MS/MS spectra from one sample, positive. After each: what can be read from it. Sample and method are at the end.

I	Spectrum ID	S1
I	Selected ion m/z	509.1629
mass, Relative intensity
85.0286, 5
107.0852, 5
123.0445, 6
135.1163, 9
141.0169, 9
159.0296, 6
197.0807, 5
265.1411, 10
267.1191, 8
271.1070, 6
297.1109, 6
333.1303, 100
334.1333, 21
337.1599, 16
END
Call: Tentative composition C22H30NaO12+. RT = 3.6 min.
Assigned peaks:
- 337.1599 = C16H26NaO6+
- 333.1303 = C16H22NaO6+
- 267.1191 = C12H20NaO5+
- 197.0807 = C10H13O4+
- 141.0169 = C6H5O4+
- 135.1163 = C10H15+
- 123.0445 = C7H7O2+
- 107.0852 = C8H11+
- 85.0286 = C4H5O2+

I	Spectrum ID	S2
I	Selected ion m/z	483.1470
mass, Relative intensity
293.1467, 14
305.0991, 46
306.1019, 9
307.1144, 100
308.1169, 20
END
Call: Tentative composition C20H28NaO12+. RT = 3.5 min.
Assigned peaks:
- 307.1144 = C14H20NaO6+
- 305.0991 = C14H18NaO6+

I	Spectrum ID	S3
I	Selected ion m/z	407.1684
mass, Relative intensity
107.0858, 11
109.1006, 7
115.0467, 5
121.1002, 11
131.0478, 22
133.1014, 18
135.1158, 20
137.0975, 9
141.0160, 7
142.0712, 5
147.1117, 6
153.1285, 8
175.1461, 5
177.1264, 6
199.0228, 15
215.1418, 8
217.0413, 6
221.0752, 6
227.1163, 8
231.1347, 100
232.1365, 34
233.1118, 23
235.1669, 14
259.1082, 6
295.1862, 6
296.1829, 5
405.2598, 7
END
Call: Ion C19H28NaO8+, likely [M+Na]+ of C19H28O8; structure open. Another ion of the same compound would help confirm this. RT = 3.5 min.
Assigned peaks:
- 235.1669 = C13H24NaO2+
- 231.1347 = C13H20NaO2+
- 215.1418 = C15H19O+
- 199.0228 = C8H7O6+
- 177.1264 = C12H17O+
- 141.0160 = C4H6NaO4+
- 135.1158 = C10H15+
- 133.1014 = C10H13+
- 131.0478 = C9H7O+
- 121.1002 = C9H13+
- 109.1006 = C8H13+
- 107.0858 = C8H11+

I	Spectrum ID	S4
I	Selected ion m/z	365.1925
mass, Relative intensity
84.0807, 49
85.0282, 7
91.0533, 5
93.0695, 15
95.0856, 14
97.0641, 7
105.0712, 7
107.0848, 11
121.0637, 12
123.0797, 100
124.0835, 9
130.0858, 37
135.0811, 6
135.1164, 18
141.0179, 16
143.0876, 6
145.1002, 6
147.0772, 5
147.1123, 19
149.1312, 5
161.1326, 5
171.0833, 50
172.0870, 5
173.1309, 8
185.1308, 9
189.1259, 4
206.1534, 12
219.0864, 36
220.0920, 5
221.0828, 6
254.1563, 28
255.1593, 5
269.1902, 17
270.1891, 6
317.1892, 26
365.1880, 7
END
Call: Tentative composition C16H33N2O3S2+. RT = 3.8 min.
Candidates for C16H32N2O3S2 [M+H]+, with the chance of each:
- CSCCC(CCCCC(=O)NCCCCC(N)C(=O)O)SC (in silico), p=12%
- other, p=88%
Assigned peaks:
- 365.1880 = C16H33N2O3S2+ precursor
- 317.1892 = C15H29N2O3S+ loss of CH4S
- 254.1563 = C14H24NOS+
- 219.0864 = C10H19OS2+
- 206.1534 = C13H20NO+
- 189.1259 = C13H17O+
- 185.1308 = C14H17+
- 173.1309 = C13H17+
- 171.0833 = C9H15OS+
- 161.1326 = C12H17+
- 149.1312 = C11H17+
- 147.1123 = C6H15N2O2+
- 145.1002 = C11H13+
- 143.0876 = C8H15S+
- 135.1164 = C10H15+
- 130.0858 = C6H12NO2+
- 123.0797 = C8H11O+
- 121.0637 = C8H9O+
- 107.0848 = C8H11+
- 97.0641 = C6H9O+
- 95.0856 = C7H11+
- 93.0695 = C7H9+
- 91.0533 = C7H7+
- 85.0282 = C4H5O2+
- 84.0807 = C5H10N+

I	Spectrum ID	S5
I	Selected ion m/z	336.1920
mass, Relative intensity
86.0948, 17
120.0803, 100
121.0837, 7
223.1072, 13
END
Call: [M+H]+ of C17H25N3O4; a weak lead is Phe-Ile-Gly, CCC(C)C(NC(=O)C(N)Cc1ccccc1)C(=O)NCC(=O)O or something close to it. RT = 3.4 min.
Candidates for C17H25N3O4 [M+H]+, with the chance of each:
- Phe-Leu-Gly, CC(C)CC(NC(=O)C(N)Cc1ccccc1)C(=O)NCC(=O)O, p=11%
- Phe-Ile-Gly, CCC(C)C(NC(=O)C(N)Cc1ccccc1)C(=O)NCC(=O)O, p=10%
- other, p=79%
Assigned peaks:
- 223.1072 = C11H15N2O3+
- 120.0803 = C8H10N+

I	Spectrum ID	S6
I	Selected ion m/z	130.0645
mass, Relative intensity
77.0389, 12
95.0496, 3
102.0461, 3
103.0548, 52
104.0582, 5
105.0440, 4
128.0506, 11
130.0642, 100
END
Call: Tentative composition C9H8N+. A better scan would help confirm this. RT = 3.9 min.
Assigned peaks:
- 130.0642 = C9H8N+ precursor
- 103.0548 = C8H7+ loss of HCN
- 77.0389 = C6H5+ loss of C3H3N

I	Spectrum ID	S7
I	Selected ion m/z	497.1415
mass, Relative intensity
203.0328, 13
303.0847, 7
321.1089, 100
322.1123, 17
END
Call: Tentative composition C24H26NaO10+. A better scan would help confirm this. RT = 3.8 min.
Assigned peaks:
- 321.1089 = C18H18NaO4+
- 303.0847 = C16H15O6+
- 203.0328 = C11H7O4+

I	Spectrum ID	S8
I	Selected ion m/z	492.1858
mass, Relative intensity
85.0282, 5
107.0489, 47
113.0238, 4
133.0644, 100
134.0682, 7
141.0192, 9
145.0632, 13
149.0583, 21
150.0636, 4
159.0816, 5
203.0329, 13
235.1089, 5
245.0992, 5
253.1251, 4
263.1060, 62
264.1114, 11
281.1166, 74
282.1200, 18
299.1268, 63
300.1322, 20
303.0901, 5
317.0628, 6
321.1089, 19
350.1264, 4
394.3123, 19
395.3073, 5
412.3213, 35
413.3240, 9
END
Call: [M+NH4]+ of C24H26O10; a weak lead is Enterolactone 3''-glucuronide, O=C1OCC(Cc2cccc(OC3OC(C(=O)O)C(O)C(O)C3O)c2)C1Cc1cccc(O)c1 or something close to it. RT = 3.8 min.
Candidates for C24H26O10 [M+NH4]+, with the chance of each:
- Enterolactone 3''-glucuronide, O=C1OCC(Cc2cccc(OC3OC(C(=O)O)C(O)C(O)C3O)c2)C1Cc1cccc(O)c1, p=26%
- Enterolactone 3'-glucuronide, O=C1OCC(Cc2cccc(O)c2)C1Cc1cccc(OC2OC(C(=O)O)C(O)C(O)C2O)c1, p=24%
- other, p=50%
Assigned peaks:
- 317.0628 = C16H13O7+
- 299.1268 = C18H19O4+
- 281.1166 = C18H17O3+
- 263.1060 = C18H15O2+
- 203.0329 = C11H7O4+
- 149.0583 = C9H9O2+
- 133.0644 = C9H9O+
- 113.0238 = C5H5O3+
- 107.0489 = C7H7O+
- 85.0282 = C4H5O2+

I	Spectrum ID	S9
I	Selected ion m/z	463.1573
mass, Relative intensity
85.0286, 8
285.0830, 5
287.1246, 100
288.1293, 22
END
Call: Ion C21H28NaO10+, likely [M+Na]+ of C21H28O10; structure open. Another ion of the same compound would help confirm this. RT = 3.4 min.
Assigned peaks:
- 287.1246 = C15H20NaO4+
- 85.0286 = C4H5O2+

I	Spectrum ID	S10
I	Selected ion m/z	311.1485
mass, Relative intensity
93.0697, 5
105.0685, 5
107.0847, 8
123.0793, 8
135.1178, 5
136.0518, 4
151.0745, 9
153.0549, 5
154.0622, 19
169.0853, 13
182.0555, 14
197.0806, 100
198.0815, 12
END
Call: Ion C16H23O6+, likely [M+H]+ of C16H22O6; structure open. RT = 3.6 min.
Candidates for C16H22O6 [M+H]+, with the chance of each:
- COC1=C(OC)C(=O)C(CCC(C)CCC(=O)O)=C(C)C1=O, p=22%
- COc1c(O)c(C)c2c(c1OC)OC(C)(CCC(=O)O)CC2, p=14%
- other, p=64%
Assigned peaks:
- 197.0806 = C10H13O4+
- 169.0853 = C9H13O3+
- 154.0622 = C8H10O3+•
- 153.0549 = C8H9O3+
- 151.0745 = C9H11O2+
- 123.0793 = C8H11O+
- 107.0847 = C8H11+
- 105.0685 = C8H9+
- 93.0697 = C7H9+

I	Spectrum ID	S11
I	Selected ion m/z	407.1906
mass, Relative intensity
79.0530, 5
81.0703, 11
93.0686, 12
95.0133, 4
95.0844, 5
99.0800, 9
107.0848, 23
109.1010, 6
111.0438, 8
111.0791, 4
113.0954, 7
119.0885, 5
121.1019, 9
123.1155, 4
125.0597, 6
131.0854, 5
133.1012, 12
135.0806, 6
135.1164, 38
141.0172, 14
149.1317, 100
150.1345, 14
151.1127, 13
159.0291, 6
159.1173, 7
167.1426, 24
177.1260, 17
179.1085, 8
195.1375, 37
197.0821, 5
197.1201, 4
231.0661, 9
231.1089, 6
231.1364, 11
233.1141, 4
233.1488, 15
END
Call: Ion C18H31O10+, likely [M+H]+ of C18H30O10; structure open. RT = 3.6 min.
Assigned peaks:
- 231.1364 = C15H19O2+
- 195.1375 = C12H19O2+
- 177.1260 = C12H17O+
- 167.1426 = C11H19O+
- 159.0291 = C6H7O5+
- 149.1317 = C11H17+
- 141.0172 = C6H5O4+
- 135.1164 = C10H15+
- 135.0806 = C9H11O+
- 133.1012 = C10H13+
- 131.0854 = C10H11+
- 125.0597 = C7H9O2+
- 123.1155 = C9H15+
- 113.0954 = C7H13O+
- 111.0791 = C7H11O+
- 111.0438 = C6H7O2+
- 109.1010 = C8H13+
- 107.0848 = C8H11+
- 99.0800 = C6H11O+
- 95.0844 = C7H11+
- 95.0133 = C5H3O2+
- 93.0686 = C7H9+
- 81.0703 = C6H9+
- 79.0530 = C6H7+

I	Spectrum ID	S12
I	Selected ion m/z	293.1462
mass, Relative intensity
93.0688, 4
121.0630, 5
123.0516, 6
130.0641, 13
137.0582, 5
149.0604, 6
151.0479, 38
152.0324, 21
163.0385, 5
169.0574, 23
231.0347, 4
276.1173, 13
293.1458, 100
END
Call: Tentatively the lipid FA 8:1 amide of glutamine (C13H22N2O4, [M+Na]+). RT = 3.5 min.
Assigned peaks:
- 293.1458 = C13H22N2NaO4+ precursor
- 169.0574 = C5H10N2NaO3+
- 151.0479 = C5H8N2NaO2+
- 130.0641 = C9H8N+
- 123.0516 = C4H8N2NaO+
- 93.0688 = C7H9+

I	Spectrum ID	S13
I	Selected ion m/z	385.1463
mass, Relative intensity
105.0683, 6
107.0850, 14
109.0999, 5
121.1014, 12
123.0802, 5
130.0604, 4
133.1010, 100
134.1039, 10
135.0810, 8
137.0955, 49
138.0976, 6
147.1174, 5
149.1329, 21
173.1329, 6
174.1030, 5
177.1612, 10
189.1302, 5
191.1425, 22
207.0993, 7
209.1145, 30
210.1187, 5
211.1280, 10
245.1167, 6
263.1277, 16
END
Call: Tentative composition C16H26NaO9+. RT = 3.5 min.
Assigned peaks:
- 263.1277 = C15H19O4+
- 245.1167 = C15H17O3+
- 209.1145 = C10H18NaO3+
- 207.0993 = C10H16NaO3+
- 191.1425 = C13H19O+
- 137.0955 = C9H13O+
- 133.1010 = C10H13+
- 123.0802 = C8H11O+
- 121.1014 = C9H13+
- 109.0999 = C8H13+
- 107.0850 = C8H11+

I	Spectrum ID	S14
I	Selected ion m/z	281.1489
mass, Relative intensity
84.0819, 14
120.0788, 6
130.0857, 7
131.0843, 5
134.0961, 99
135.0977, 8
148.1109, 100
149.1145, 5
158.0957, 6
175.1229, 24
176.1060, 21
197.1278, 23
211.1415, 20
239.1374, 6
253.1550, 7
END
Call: Ion C14H21N2O4+, likely [M+H]+ of C14H20N2O4; structure open. RT = 3.7 min.
Candidates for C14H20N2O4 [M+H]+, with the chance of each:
- CC(=O)NC(CCCCn1c(C)ccc1C=O)C(=O)O (in silico), p=17%
- other, p=83%
Assigned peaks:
- 253.1550 = C13H21N2O3+ loss of CO
- 239.1374 = C12H19N2O3+ loss of C2H2O
- 197.1278 = C10H17N2O2+ loss of C4H4O2
- 176.1060 = C11H14NO+
- 175.1229 = C11H15N2+
- 158.0957 = C11H12N+
- 148.1109 = C10H14N+
- 134.0961 = C9H12N+
- 131.0843 = C10H11+
- 130.0857 = C6H12NO2+

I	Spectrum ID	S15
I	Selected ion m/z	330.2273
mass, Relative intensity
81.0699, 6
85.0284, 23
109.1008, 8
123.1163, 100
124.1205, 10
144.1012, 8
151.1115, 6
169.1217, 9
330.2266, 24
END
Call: Composition C17H32NO5+; not identified further. A better scan would help confirm this. RT = 3.4 min.
Assigned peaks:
- 330.2266 = C17H32NO5+ precursor
- 169.1217 = C10H17O2+
- 151.1115 = C10H15O+
- 144.1012 = C7H14NO2+
- 123.1163 = C9H15+
- 109.1008 = C8H13+
- 85.0284 = C4H5O2+
- 81.0699 = C6H9+

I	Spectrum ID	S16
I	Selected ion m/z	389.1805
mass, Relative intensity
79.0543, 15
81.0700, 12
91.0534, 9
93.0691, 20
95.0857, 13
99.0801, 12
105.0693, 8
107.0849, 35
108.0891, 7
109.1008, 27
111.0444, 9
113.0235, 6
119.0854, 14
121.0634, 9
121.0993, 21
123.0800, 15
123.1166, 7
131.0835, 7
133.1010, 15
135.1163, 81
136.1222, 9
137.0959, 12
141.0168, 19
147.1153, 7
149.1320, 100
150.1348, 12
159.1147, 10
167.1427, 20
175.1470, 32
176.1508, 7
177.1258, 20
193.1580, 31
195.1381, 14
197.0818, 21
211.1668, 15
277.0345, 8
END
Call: Tentative composition C18H29O9+. RT = 3.6 min.
Assigned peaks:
- 195.1381 = C12H19O2+
- 193.1580 = C13H21O+
- 177.1258 = C12H17O+
- 175.1470 = C13H19+
- 167.1427 = C11H19O+
- 149.1320 = C11H17+
- 147.1153 = C11H15+
- 141.0168 = C6H5O4+
- 137.0959 = C9H13O+
- 135.1163 = C10H15+
- 133.1010 = C10H13+
- 123.1166 = C9H15+
- 123.0800 = C8H11O+
- 121.0634 = C8H9O+
- 119.0854 = C9H11+
- 113.0235 = C5H5O3+
- 111.0444 = C6H7O2+
- 109.1008 = C8H13+
- 107.0849 = C8H11+
- 105.0693 = C8H9+
- 99.0801 = C6H11O+
- 95.0857 = C7H11+
- 93.0691 = C7H9+
- 91.0534 = C7H7+
- 81.0700 = C6H9+
- 79.0543 = C6H7+

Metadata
Species: Homo sapiens
MS platform: maXis
Preparation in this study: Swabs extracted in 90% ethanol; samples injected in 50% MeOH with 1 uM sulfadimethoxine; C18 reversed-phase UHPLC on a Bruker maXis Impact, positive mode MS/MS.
Treatment: before probiotic supplement
Method: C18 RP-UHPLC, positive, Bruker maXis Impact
Material: urine
Clinical group: pregnant
Data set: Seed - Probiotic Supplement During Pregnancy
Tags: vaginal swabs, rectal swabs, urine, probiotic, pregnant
